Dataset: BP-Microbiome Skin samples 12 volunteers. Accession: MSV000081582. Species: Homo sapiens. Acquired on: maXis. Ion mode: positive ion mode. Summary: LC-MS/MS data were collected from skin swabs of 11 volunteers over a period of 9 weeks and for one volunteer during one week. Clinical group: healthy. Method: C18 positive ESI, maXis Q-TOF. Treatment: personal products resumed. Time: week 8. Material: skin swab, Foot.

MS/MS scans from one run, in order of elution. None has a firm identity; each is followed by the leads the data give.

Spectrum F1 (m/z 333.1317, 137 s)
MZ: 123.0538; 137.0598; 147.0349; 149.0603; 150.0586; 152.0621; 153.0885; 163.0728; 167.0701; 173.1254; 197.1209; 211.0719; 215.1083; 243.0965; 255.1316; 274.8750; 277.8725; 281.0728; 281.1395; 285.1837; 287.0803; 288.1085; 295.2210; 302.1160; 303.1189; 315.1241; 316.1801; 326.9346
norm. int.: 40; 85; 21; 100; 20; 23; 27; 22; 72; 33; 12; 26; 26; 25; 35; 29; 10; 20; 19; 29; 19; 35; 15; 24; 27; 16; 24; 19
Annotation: Ion formula probably C18H21O6+. This scan alone may not settle the call.

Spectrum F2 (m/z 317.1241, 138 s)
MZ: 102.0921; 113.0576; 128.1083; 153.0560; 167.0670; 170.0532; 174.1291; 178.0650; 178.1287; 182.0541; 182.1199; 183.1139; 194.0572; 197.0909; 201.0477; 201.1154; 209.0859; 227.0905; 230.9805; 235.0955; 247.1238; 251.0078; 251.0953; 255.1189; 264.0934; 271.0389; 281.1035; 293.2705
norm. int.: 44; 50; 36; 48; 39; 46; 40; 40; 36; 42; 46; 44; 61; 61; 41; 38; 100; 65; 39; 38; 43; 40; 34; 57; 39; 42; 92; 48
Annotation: Ion formula probably C14H21O8+. This scan alone may not settle the call. Much of the strong signal is not assigned to this ion.

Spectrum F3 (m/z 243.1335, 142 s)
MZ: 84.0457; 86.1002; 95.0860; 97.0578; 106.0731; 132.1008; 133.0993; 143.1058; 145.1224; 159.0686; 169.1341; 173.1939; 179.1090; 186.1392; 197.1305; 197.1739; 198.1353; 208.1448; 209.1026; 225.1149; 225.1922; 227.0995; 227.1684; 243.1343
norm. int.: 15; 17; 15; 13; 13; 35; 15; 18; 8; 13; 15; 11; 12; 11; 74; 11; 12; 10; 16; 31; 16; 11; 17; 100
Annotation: Ion C11H19N2O4+, likely [M+H]+ of C11H18N2O4; structure open.

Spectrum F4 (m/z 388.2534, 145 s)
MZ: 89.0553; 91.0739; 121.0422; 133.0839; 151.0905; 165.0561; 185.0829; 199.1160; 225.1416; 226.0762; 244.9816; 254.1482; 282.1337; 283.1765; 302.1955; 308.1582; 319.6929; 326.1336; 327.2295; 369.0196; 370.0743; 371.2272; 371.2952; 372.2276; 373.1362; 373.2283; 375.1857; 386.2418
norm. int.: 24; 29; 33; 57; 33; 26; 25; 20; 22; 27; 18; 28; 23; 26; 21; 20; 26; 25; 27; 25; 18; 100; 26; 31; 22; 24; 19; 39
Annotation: Ion formula probably C16H38NO9+. This scan alone may not settle the call. Much of the strong signal is not assigned to this ion.

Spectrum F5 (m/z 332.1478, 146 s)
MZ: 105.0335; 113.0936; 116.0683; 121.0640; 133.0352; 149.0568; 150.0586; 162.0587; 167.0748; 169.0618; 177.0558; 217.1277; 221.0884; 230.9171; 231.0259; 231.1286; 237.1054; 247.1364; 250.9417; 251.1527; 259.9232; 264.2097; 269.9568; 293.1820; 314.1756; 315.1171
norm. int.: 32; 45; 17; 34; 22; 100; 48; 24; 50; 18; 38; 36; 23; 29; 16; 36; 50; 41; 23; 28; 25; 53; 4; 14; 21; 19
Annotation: Ion formula probably C18H22NO5+. This scan alone may not settle the call. Much of the strong signal is not assigned to this ion.

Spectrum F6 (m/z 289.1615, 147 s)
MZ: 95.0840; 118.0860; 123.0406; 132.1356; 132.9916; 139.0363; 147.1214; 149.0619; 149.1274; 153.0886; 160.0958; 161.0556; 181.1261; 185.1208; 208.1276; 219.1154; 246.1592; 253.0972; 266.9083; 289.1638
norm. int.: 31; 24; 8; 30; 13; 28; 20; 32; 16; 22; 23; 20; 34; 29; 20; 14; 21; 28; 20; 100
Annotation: Fragments with one fitting formula: 149.1274 C6H17N2O2+, 118.0860 C5H12NO2+.

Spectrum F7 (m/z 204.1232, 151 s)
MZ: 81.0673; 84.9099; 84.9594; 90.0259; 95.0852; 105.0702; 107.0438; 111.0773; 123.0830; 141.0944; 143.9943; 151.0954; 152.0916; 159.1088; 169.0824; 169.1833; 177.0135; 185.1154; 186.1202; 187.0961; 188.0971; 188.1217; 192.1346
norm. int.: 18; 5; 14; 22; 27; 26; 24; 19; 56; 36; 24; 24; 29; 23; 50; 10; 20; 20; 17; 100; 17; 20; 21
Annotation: The ion is C9H18NO4+. Much of the strong signal is not assigned to this ion.

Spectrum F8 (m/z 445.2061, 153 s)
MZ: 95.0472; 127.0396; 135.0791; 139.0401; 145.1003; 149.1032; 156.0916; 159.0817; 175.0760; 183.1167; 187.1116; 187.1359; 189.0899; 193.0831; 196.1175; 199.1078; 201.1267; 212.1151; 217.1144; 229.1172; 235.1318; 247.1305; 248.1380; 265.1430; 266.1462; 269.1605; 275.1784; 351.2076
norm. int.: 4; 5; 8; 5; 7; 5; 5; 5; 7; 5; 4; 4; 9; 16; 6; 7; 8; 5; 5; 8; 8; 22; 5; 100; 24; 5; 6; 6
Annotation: [M+H]+ of C21H32O10; a weak lead is dihydrophaseic acid 4-O-glucoside, CC(C=CC1(O)C2(C)COC1(C)CC(OC1OC(CO)C(O)C(O)C1O)C2)=CC(=O)O or something close to it. Likely class: Prenol lipids.
Peaks:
- 127.0396 C6H7O3+
- 135.0791 C9H11O+
- 139.0401 C7H7O3+
- 145.1003 C11H13+
- 159.0817 C11H11O+
- 175.0760 C11H11O2+
- 183.1167 C14H15+
- 187.1116 C13H15O+
- 189.0899 C12H13O2+
- 201.1267 C14H17O+
- 235.1318 C14H19O3+
- 247.1305 C15H19O3+
- 265.1430 C15H21O4+
- 269.1605 C11H25O7+
Possible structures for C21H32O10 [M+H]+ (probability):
- dihydrophaseic acid 4-O-glucoside, CC(C=CC1(O)C2(C)COC1(C)CC(OC1OC(CO)C(O)C(O)C1O)C2)=CC(=O)O (0.66)
- CC1C2(OC3OC(CO)C(O)C(O)C3O)CC34CC(=O)OC3(CC(O)C4C)C1(C)CO2 (0.09)
- not listed (0.25)

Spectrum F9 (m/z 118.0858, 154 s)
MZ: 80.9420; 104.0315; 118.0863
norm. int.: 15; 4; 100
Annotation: The ion is C5H12NO2+. This scan alone may not settle the call.

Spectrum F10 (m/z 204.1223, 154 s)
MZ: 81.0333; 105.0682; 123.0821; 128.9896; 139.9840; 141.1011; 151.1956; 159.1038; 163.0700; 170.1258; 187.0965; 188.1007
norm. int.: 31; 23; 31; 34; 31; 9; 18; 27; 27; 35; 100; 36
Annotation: The ion is C9H18NO4+. This scan alone may not settle the call. Much of the strong signal is not assigned to this ion.

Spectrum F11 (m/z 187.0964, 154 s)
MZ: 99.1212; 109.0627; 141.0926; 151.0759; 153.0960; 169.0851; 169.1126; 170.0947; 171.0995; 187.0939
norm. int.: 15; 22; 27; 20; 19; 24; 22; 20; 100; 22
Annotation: The ion is C9H15O4+. This scan alone may not settle the call. Much of the strong signal is not assigned to this ion.

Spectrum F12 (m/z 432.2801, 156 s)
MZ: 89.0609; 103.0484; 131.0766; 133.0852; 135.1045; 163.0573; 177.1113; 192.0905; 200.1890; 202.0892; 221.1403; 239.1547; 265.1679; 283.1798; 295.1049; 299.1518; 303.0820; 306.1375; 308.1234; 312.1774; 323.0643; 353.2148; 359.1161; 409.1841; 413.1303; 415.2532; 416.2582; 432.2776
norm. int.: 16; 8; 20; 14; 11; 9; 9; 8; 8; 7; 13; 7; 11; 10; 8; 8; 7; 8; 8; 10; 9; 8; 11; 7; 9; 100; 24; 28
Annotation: Ion formula probably C18H42NO10+. Another ion of the same compound would help confirm this.
Peaks:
- 89.0609 C4H9O2+
- 133.0852 C6H13O3+
- 177.1113 C8H17O4+
- 353.2148 C16H33O8+
- 415.2532 C18H39O10+
- 432.2776 C18H42NO10+ precursor

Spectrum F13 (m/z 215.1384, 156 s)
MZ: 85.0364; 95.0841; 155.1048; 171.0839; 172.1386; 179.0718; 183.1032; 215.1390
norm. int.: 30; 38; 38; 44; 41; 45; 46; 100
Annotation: Ion formula probably C10H19N2O3+. This scan alone may not settle the call.

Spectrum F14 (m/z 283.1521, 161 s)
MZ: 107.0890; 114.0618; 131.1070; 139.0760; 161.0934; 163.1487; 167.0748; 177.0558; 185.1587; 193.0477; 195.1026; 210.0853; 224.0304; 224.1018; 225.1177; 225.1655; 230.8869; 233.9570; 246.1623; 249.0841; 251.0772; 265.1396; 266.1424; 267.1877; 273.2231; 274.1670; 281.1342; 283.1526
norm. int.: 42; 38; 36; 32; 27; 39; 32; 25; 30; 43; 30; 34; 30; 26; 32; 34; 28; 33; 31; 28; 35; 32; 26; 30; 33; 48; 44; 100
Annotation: Losses from the precursor: H2O to 265.1396. Fragments with one fitting formula: 163.1487 C12H19+.

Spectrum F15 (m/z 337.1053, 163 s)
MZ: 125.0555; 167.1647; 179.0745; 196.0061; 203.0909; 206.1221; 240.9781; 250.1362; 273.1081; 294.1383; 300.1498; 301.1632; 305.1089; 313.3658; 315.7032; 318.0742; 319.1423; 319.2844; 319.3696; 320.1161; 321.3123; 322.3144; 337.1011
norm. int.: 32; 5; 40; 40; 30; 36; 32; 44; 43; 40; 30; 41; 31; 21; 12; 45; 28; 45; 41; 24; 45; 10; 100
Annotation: Ion formula probably C18H18NaO5+. Another ion of the same compound would help confirm this. Much of the strong signal is not assigned to this ion.

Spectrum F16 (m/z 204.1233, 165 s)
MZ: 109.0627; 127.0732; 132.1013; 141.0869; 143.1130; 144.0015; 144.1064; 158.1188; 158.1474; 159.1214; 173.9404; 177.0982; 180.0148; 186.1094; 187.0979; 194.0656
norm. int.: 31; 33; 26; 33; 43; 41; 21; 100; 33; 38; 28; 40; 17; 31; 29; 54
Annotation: The ion is C9H18NO4+. Much of the strong signal is not assigned to this ion.

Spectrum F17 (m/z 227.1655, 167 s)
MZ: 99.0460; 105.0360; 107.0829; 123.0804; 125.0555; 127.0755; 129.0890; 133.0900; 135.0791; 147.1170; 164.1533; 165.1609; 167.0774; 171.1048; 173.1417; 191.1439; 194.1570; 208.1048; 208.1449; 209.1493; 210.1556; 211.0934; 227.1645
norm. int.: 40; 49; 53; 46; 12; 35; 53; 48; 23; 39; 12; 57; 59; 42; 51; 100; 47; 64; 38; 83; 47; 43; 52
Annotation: The ion is C13H23O3+. This scan alone may not settle the call. Much of the strong signal is not assigned to this ion.

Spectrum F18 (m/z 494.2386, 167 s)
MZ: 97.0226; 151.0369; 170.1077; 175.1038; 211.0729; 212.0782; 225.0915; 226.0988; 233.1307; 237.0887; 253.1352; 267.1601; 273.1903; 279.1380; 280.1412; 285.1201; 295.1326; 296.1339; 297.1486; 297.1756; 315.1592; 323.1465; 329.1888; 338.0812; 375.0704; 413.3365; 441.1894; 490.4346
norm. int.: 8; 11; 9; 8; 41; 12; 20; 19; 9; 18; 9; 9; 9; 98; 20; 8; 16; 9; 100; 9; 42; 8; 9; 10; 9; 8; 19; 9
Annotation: Ion formula probably C25H36NO9+.
Peaks:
- 225.0915 C15H13O2+
- 233.1307 C18H17+
- 237.0887 C16H13O2+
- 267.1601 C15H23O4+
- 296.1339 C11H22NO8+
- 297.1486 C19H21O3+
- 315.1592 C19H23O4+
- 323.1465 C17H23O6+
- 329.1888 C24H25O+
- 441.1894 C25H29O7+

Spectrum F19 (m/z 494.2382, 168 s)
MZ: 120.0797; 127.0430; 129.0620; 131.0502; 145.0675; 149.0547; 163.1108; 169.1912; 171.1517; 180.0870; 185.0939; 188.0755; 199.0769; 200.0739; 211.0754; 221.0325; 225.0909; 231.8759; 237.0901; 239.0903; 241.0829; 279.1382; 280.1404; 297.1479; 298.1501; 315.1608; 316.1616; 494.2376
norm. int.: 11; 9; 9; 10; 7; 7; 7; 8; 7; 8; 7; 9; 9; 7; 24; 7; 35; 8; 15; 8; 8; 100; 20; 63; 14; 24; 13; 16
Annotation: Ion formula probably C25H36NO9+. This scan alone may not settle the call.
Peaks:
- 131.0502 C9H7O+
- 163.1108 C11H15O+
- 180.0870 C6H14NO5+
- 199.0769 C13H11O2+
- 211.0754 C14H11O2+
- 225.0909 C15H13O2+
- 237.0901 C16H13O2+
- 239.0903 C12H15O5+
- 297.1479 C19H21O3+
- 315.1608 C19H23O4+
- 316.1616 C11H26NO9+
- 494.2376 C25H36NO9+ precursor
